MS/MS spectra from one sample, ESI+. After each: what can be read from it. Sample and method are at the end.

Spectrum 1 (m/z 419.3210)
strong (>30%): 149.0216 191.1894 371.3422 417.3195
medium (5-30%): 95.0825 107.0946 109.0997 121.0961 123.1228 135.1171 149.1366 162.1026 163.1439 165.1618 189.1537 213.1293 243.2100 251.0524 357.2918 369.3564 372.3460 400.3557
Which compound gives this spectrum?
Tentative composition C26H43O4+. This scan alone may not settle the call. RT 6.4 min.

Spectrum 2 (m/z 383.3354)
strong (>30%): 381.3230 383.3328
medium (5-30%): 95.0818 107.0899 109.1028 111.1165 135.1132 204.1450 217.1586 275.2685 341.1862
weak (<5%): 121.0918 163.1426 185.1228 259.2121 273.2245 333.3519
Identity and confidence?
By mass alone: 163.1426 C7H19N2O2+, 111.1165 C8H15+, 109.1028 C8H13+. RT 6.4 min.

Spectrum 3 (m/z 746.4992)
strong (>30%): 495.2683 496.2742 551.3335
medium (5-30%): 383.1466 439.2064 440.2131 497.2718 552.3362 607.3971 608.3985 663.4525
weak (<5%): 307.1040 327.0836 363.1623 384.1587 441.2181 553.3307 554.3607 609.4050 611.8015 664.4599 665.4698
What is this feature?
Formula candidates: C39H73NO10P+, score 0.29. RT 7.1 min.

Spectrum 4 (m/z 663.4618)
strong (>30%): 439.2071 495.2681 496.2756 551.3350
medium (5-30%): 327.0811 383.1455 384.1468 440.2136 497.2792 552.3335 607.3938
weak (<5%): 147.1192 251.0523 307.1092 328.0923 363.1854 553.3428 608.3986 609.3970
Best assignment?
Losses from the precursor: C4H8 to 607.3938. Fragments: 607.3938 C38H56O4P+, 495.2681 C30H40O4P+, 439.2071 C26H32O4P+. Likely Tris(2,4-di-tert-butylphenyl)phosphate, CC(C)(C)c1ccc(OP(=O)(Oc2ccc(C(C)(C)C)cc2C(C)(C)C)Oc2ccc(C(C)(C)C)cc2C(C)(C)C)c(C(C)(C)C)c1 (C42H63O4P, [M+H]+). Likely class: Organic phosphoric acids and derivatives. Estimated probability 0.83. RT 7.1 min.
Possible structures for C42H63O4P [M+H]+ (probability): Tris(2,4-di-tert-butylphenyl)phosphate, CC(C)(C)c1ccc(OP(=O)(Oc2ccc(C(C)(C)C)cc2C(C)(C)C)Oc2ccc(C(C)(C)C)cc2C(C)(C)C)c(C(C)(C)C)c1 0.83 | not listed 0.17

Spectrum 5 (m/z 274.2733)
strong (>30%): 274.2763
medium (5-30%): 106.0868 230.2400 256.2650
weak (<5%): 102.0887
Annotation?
Fragments: 256.2650 C16H34NO+, 106.0868 C4H12NO2+. [M+H]+ of C16H35NO2; a weak lead is Lauryldiethanolamine, CCCCCCCCCCCCN(CCO)CCO or something close to it. Estimated probability 0.63. RT 7.3 min.
Possible structures for C16H35NO2 [M+H]+ (probability): Lauryldiethanolamine, CCCCCCCCCCCCN(CCO)CCO 0.63 | not listed 0.37

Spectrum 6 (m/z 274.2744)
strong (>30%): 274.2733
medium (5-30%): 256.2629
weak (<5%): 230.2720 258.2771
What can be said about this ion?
Losses from the precursor: H2O to 256.2629. Tentative composition C16H36NO2+. Estimated probability 0.81. RT 8.5 min.

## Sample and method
Sample origin: Streptomyces sp. QL37
MS platform: microTOF LC
Preparation in this study: Culture extracts diluted 1:10 and analysed by microTOF LC-MS; media controls diluted 1:10 or 1:100.
Sample metadata: medium: minimal medium (MM); genotype: overexpression of lugOIV under ermE promoter
Dataset: Streptomyces species QL37 standards
Tags: standards, pure compounds
